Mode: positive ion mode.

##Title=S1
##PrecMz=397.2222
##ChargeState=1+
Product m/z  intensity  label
81.0705  72  C6H9+
93.0705  52  C7H9+
95.0860  51  C7H11+
107.0861  56  C8H11+
109.1017  52  C8H13+
125.0964  40  C8H13O+
135.1173  56
145.1013  39
153.0911  54  C9H13O2+
163.1116  75  C11H15O+
211.0944  48
219.1747  40  C15H23O+
227.1267  92
315.1958  67  C20H27O3+ (CH6O4 lost)
343.1895  72
361.2004  59
379.2073  100
397.2261  90  C21H33O7+ precursor
$$$$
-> Ion formula probably C21H33O7+. Estimated probability 0.54. RT = 277 s

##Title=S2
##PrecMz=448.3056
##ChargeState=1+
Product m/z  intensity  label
272.2012  9  C18H26NO+
276.1959  13  C17H26NO2+
290.2116  100  C18H28NO2+
$$$$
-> The ion is C26H42NO5+. A better scan would help confirm this. Estimated probability 0.95. RT = 278 s

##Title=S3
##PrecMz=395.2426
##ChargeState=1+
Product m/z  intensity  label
79.0549  28  C6H7+
87.0446  37  C4H7O2+
93.0704  29  C7H9+
95.0863  28  C7H11+
137.0602  74  C8H9O2+
145.1010  33
155.0703  42  C8H11O3+
169.1010  29  C13H13+
261.1650  55  C20H21+
271.1201  28
279.1740  29
299.2004  32  C20H27O2+ (C2H8O4 lost)
313.2169  54  C21H29O2+ (CH6O4 lost)
323.1999  41
341.2105  69
359.1832  39
359.2212  100
377.2324  44  C22H33O5+ (H2O lost)
$$$$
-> Likely formula C22H34O6 ([M+H]+, ion C22H35O6+). Estimated probability 0.75. RT = 284 s.
Structure candidates for C22H34O6 [M+H]+, most likely first: CCC=CCC=CCC=CCC(O)C=CC(O)C1CC(O)C(CCC(=O)O)O1 0.04; delta5-8-neurof, CCC=CCC=CCC=CCC1OC(C(O)C=CC(O)CCC(=O)O)CC1O 0.04; CCC=CCC=CCC(O)C=CC1OC(C(O)CC=CCCC(=O)O)CC1O 0.04; none of these 0.88

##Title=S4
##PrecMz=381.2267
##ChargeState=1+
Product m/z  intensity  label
81.0705  7  C6H9+
91.0549  4  C7H7+
93.0704  4  C7H9+
95.0861  7  C7H11+
99.0810  4  C6H11O+
131.0861  5  C10H11+
133.1019  5
147.1171  4
233.1537  4  C15H21O2+
247.1337  5  C15H19O3+
253.1958  7  C19H25+
299.2013  6  C20H27O2+ (CH6O4 lost)
327.1957  9  C21H27O3+ (3 H2O lost)
327.2289  9
345.2068  13  C21H29O4+ (2 H2O lost)
351.2166  6  C20H31O5+ (CH2O lost)
363.2166  10  C21H31O5+ (H2O lost)
381.2261  100  C21H33O6+ precursor
$$$$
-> Ion formula probably C21H33O6+. Estimated probability 0.80. RT = 287 s

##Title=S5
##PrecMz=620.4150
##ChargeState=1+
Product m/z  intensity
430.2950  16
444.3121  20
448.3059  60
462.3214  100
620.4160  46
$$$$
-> Formula candidates: C35H58NO8+, score 0.75. If C35H58NO8+: peaks explained: 462.3214 C27H44NO5+, 448.3059 C26H42NO5+, 444.3121 C27H42NO4+, 430.2950 C26H40NO4+. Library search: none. RT = 294 s

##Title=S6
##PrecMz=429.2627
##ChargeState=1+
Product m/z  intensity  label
79.0549  9  C6H7+
81.0705  17  C6H9+
91.0547  9  C7H7+
93.0704  12  C7H9+
95.0862  18  C7H11+
97.1016  11  C7H13+
99.0811  9  C6H11O+
107.0859  10  C8H11+
109.1014  12  C8H13+
123.0805  11  C8H11O+
131.0858  9  C10H11+
133.1013  11
195.1014  14  C11H15O3+
311.1647  11  C20H23O3+
329.1753  31  C20H25O4+
347.1865  25  C20H27O5+ (C6H10 lost)
357.1691  27
429.2621  100  C26H37O5+ precursor
$$$$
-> Ion formula probably C26H37O5+. Estimated probability 0.56. RT = 295 s

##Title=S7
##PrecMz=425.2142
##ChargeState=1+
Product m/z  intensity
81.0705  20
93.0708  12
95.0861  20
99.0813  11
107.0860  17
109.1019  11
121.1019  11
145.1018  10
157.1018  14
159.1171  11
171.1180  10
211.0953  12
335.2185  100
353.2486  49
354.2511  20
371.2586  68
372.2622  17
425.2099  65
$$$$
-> By mass alone: 159.1171 C12H15+, 157.1018 C12H13+, 109.1019 C8H13+, 107.0860 C8H11+, 95.0861 C7H11+, 81.0705 C6H9+. No formula scored well. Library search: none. RT = 301 s

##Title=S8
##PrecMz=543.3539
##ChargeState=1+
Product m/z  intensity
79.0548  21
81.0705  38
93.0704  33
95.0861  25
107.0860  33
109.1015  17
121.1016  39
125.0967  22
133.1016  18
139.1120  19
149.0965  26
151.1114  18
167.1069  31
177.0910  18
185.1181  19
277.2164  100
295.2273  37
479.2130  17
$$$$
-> By mass alone: 149.0965 C10H13O+, 139.1120 C9H15O+, 125.0967 C8H13O+, 109.1015 C8H13+, 107.0860 C8H11+, 95.0861 C7H11+, 93.0704 C7H9+, 81.0705 C6H9+, 79.0548 C6H7+. Formula candidates: C29H51O9+, score 0.28; C30H47N4O5+, score 0.10. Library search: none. RT = 306 s

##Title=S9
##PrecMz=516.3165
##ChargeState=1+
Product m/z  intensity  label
81.0707  13  C6H9+
95.0861  17  C7H11+
107.0858  12  C8H11+
116.1075  38  C6H14NO+
139.1120  21  C9H15O+
155.1070  12  C9H15O2+
170.1173  23  C9H16NO2+
173.1172  14  C9H17O3+
184.1329  22  C10H18NO2+
193.1226  16  C12H17O2+
211.1323  27
226.1434  26  C12H20NO3+
282.2072  26  C16H28NO3+
293.2114  35  C18H29O3+
310.2018  24  C17H28NO4+
324.2170  100  C18H30NO4+
328.2122  23  C17H30NO5+
342.2282  78  C18H32NO5+
$$$$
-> Ion formula probably C26H46NO9+. Estimated probability 0.76. RT = 307 s.
Structure candidates for C26H42O9 [M+NH4]+, most likely first: Pseudomonic acid D, CC(=CC(=O)OCCCCC=CCCC(=O)O)CC1OCC(CC2OC2C(C)C(C)O)C(O)C1O 0.15; none of these 0.85

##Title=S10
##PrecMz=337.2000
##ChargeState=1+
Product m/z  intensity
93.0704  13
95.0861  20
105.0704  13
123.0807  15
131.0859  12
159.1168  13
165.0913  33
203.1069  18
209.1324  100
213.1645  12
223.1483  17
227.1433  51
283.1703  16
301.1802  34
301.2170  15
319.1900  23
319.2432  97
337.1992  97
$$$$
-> Precursor loses H2O to 319.1900, 2 H2O to 301.1802, 3 H2O to 283.1703. By mass alone: 159.1168 C12H15+, 131.0859 C10H11+, 123.0807 C8H11O+, 105.0704 C8H9+, 95.0861 C7H11+, 93.0704 C7H9+. No formula scored well. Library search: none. RT = 308 s

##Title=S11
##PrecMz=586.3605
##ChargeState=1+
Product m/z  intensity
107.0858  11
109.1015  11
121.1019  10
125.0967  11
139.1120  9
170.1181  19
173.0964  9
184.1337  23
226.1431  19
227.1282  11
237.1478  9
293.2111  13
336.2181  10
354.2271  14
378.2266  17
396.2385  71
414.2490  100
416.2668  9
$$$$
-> By mass alone: 170.1181 C9H16NO2+, 139.1120 C9H15O+, 125.0967 C8H13O+, 109.1015 C8H13+, 107.0858 C8H11+. No formula scored well. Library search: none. RT = 312 s

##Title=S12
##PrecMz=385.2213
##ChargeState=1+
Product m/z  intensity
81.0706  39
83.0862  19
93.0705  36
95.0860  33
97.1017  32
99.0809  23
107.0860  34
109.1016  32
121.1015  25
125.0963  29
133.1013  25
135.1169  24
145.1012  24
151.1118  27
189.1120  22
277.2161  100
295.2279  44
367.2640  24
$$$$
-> Formula candidates: C20H33O7+, score 0.59. If C20H33O7+: fragments: 295.2279 C18H31O3+, 277.2161 C18H29O2+, 189.1120 C9H17O4+, 151.1118 C10H15O+, 125.0963 C8H13O+, 109.1016 C8H13+, 107.0860 C8H11+, 99.0809 C6H11O+, 97.1017 C7H13+, 95.0860 C7H11+, 93.0705 C7H9+, 83.0862 C6H11+, 81.0706 C6H9+. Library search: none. RT = 313 s

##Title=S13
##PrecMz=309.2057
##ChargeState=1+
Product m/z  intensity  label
79.0550  39  C6H7+
81.0705  44  C6H9+
93.0704  38  C7H9+
95.0862  46  C7H11+
97.1019  28  C7H13+
99.0809  44  C6H11O+
107.0860  38  C8H11+
109.1017  40  C8H13+
121.1014  38
125.0963  46  C8H13O+
135.1169  31
151.1119  43  C10H15O+
165.1277  29  C11H17O+
193.1223  64  C12H17O2+
273.1858  33  C18H25O2+ (2 H2O lost)
277.2168  100
291.1958  90  C18H27O3+ (H2O lost)
309.2062  38  C18H29O4+ precursor
$$$$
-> The ion is C18H29O4+. Estimated probability 1.00. RT = 313 s

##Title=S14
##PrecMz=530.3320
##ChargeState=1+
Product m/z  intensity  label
95.0860  8  C7H11+
116.1074  31  C6H14NO+
141.0912  5  C8H13O2+
145.1013  5
163.1118  7  C11H15O+
169.0859  5  C9H13O3+
182.1541  9  C11H20NO+
184.1334  24  C10H18NO2+
191.1070  6  C12H15O2+
208.1328  5  C12H18NO2+
226.1440  27  C12H20NO3+
227.1275  8  C12H19O4+
264.1964  5  C16H26NO2+
282.2064  27  C16H28NO3+
324.2170  100  C18H30NO4+
340.2118  12  C18H30NO5+
342.2278  79  C18H32NO5+
358.2221  10
$$$$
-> Ion formula probably C27H48NO9+. Estimated probability 0.56. RT = 315 s

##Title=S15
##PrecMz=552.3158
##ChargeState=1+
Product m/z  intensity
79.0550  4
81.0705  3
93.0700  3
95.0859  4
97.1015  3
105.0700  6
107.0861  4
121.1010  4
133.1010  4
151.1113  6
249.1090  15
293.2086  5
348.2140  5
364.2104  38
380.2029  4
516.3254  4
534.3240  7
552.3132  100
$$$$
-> By mass alone: 107.0861 C8H11+, 105.0700 C8H9+, 97.1015 C7H13+, 95.0859 C7H11+, 93.0700 C7H9+, 81.0705 C6H9+, 79.0550 C6H7+. No formula scored well. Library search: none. RT = 317 s

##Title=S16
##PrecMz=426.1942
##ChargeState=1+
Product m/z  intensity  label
81.0704  4  C6H9+
97.1016  5  C7H13+
99.0811  5  C6H11O+
193.1223  5  C12H17O2+
200.0742  100  C9H14NO2S+
208.0793  40  C11H14NOS+
226.0894  15  C11H16NO2S+
236.0744  18  C12H14NO2S+
254.0849  61  C12H16NO3S+
272.0948  7
291.1960  4  C18H27O3+
292.1003  5  C15H18NO3S+
310.1116  9  C15H20NO4S+
390.1741  15  C21H28NO4S+ (2 H2O lost)
408.1820  12
426.1922  19  C21H32NO6S+ precursor
$$$$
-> Ion formula probably C21H32NO6S+. Estimated probability 0.69. RT = 322 s

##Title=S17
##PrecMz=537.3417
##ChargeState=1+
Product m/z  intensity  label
79.0549  16  C6H7+
81.0706  24  C6H9+
93.0704  14  C7H9+
95.0861  24  C7H11+
97.1018  13  C7H13+
105.0707  14  C8H9+
107.0858  19  C8H11+
109.1016  20  C8H13+
119.0861  13  C9H11+
121.1017  13
125.0966  14  C8H13O+
131.0861  13  C10H11+
147.1172  13
473.3272  13  C29H45O5+ (CH2O2 + H2O lost)
483.3122  25  C30H43O5+ (3 H2O lost)
501.3210  26  C30H45O6+ (2 H2O lost)
519.3350  30
537.3446  100  C30H49O8+ precursor
$$$$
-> The ion is C30H49O8+. Estimated probability 0.98. RT = 326 s

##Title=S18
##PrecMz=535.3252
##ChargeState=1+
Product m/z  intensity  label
79.0548  7  C6H7+
81.0705  9  C6H9+
83.0861  7  C6H11+
93.0706  7  C7H9+
95.0860  10  C7H11+
97.1015  7  C7H13+
107.0859  9  C8H11+
125.0961  9  C8H13O+
131.0859  7  C10H11+
145.1017  7
147.1167  7
159.1167  8  C12H15+
279.1574  7
453.3008  7  C29H41O4+ (CH6O4 lost)
481.2958  8  C30H41O5+ (3 H2O lost)
499.3060  18  C30H43O6+ (2 H2O lost)
517.3191  14  C30H45O7+ (H2O lost)
535.3267  100  C30H47O8+ precursor
$$$$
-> Ion formula probably C30H47O8+. A better scan would help confirm this. Estimated probability 0.74. RT = 327 s

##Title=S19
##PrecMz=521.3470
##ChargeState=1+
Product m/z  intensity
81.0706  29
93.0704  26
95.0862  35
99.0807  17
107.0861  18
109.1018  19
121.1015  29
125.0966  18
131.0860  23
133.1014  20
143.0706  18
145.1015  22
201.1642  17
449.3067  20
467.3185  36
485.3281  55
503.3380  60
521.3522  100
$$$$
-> Precursor loses H2O to 503.3380, 2 H2O to 485.3281. By mass alone: 143.0706 C7H11O3+, 131.0860 C10H11+, 125.0966 C8H13O+, 109.1018 C8H13+, 107.0861 C8H11+, 99.0807 C6H11O+, 95.0862 C7H11+, 93.0704 C7H9+, 81.0706 C6H9+. No formula scored well. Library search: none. RT = 341 s

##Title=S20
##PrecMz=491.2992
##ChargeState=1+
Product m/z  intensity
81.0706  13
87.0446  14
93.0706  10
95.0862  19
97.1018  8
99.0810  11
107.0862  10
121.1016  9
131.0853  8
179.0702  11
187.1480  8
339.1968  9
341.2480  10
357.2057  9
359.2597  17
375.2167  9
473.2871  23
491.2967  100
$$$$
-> By mass alone: 107.0862 C8H11+, 99.0810 C6H11O+, 97.1018 C7H13+, 95.0862 C7H11+, 93.0706 C7H9+, 87.0446 C4H7O2+, 81.0706 C6H9+. Formula candidates: C26H44NaO7+, score 0.28. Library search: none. RT = 355 s

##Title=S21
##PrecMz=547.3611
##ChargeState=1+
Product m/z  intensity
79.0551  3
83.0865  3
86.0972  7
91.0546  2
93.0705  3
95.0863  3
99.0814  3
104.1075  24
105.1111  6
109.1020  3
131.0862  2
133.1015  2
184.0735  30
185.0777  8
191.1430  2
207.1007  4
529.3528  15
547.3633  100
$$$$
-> Precursor loses H2O to 529.3528. By mass alone: 131.0862 C10H11+, 109.1020 C8H13+, 104.1075 C5H14NO+, 95.0863 C7H11+, 93.0705 C7H9+, 91.0546 C7H7+. Often a marker: 104.1075 (choline); isomers are possible. No formula scored well. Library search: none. RT = 360 s

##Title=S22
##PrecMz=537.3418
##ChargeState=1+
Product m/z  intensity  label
79.0550  12  C6H7+
81.0705  22  C6H9+
93.0703  12  C7H9+
95.0861  23  C7H11+
97.0651  12  C6H9O+
97.1019  13  C7H13+
99.0809  15  C6H11O+
109.1016  14  C8H13+
119.0858  13  C9H11+
131.0860  11  C10H11+
133.1016  12
159.1171  12  C12H15+
357.2430  13  C23H33O3+
385.2380  16
483.3100  22
501.3184  29
519.3289  27
537.3430  100  C30H49O8+ precursor
$$$$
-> The ion is C30H49O8+. Estimated probability 0.98. RT = 362 s

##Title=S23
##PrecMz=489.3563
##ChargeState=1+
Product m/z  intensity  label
79.0549  50  C6H7+
81.0706  57  C6H9+
91.0548  31  C7H7+
93.0706  57  C7H9+
95.0860  100  C7H11+
105.0703  44  C8H9+
107.0858  49  C8H11+
109.1014  51  C8H13+
119.0857  50  C9H11+
121.1016  53
133.1016  47
139.1117  46  C9H15O+
161.1326  33  C12H17+
221.1544  41  C14H21O2+
359.2963  32  C24H39O2+
375.2541  57  C23H35O4+
453.3362  32  C30H45O3+ (2 H2O lost)
471.3526  79
$$$$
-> Ion formula probably C30H49O5+. Another ion of the same compound would help confirm this. Estimated probability 0.67. RT = 365 s

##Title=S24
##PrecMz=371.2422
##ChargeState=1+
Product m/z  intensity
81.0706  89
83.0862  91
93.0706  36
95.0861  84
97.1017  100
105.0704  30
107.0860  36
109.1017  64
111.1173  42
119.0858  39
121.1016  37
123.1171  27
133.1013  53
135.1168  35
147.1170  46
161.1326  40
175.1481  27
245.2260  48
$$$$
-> Formula candidates: C20H35O6+, score 0.83. If right, neutral C20H34O6, [M+H]+. If C20H35O6+: fragments: 175.1481 C13H19+, 161.1326 C12H17+, 123.1171 C9H15+, 119.0858 C9H11+, 111.1173 C8H15+, 109.1017 C8H13+, 107.0860 C8H11+, 105.0704 C8H9+, 97.1017 C7H13+, 95.0861 C7H11+, 93.0706 C7H9+, 83.0862 C6H11+, 81.0706 C6H9+. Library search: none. RT = 369 s

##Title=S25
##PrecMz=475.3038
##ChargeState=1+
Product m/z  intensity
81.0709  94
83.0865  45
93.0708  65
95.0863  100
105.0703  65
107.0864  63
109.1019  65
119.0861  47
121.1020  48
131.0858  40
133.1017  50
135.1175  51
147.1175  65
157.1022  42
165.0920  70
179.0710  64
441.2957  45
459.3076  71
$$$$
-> By mass alone: 165.0920 C10H13O2+, 131.0858 C10H11+, 119.0861 C9H11+, 109.1019 C8H13+, 105.0703 C8H9+, 95.0863 C7H11+. No formula scored well. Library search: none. RT = 377 s

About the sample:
Sample origin: Mus musculus
MS platform: Q Exactive
Preparation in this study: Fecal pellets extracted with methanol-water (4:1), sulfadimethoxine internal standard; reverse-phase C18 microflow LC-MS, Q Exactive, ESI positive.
Health: healthy
Extract: methanol-water (4:1)
Method: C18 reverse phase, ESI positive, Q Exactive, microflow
Treatment: iron-supplemented diet (0.6% Fe)
Time: day 68
Material: feces
Dataset: 09182020 Mouse diet study microflow
